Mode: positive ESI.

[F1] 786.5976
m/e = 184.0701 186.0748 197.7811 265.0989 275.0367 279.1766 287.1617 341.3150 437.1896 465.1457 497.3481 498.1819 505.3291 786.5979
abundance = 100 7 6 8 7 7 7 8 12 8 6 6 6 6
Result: Best ion formula, uncertain: C44H85NO8P+. RT = 326 s

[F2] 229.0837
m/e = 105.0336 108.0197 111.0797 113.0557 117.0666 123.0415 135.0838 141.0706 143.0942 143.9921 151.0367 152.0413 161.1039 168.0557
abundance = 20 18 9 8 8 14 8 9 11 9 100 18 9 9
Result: Composition C14H13O3+; not identified further. Much of the strong signal is not assigned to this ion. RT = 383 s

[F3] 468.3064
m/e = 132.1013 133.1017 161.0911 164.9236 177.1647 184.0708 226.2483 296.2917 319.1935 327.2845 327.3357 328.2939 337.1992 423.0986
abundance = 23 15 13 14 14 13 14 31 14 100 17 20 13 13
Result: Best ion formula, uncertain: C22H47NO7P+. RT = 417 s

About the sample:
Sample origin: Homo sapiens
Mass spectrometer: maXis
Study design: Sputum from cystic fibrosis patients was cultured at different pH values (5 to 8.5) to see how pH changes the sputum metabolome. Each patient sample is compared across the pH series, with uncultured sputum and a control series (Con) also included.
Treatment: culture in medium at set pH
Material: cystic fibrosis sputum
Dose: pH 6
Clinical group: cystic fibrosis
Study: WinCF pH Experiment Dec 2015
Tags: Cystic Fibrosis
Accession: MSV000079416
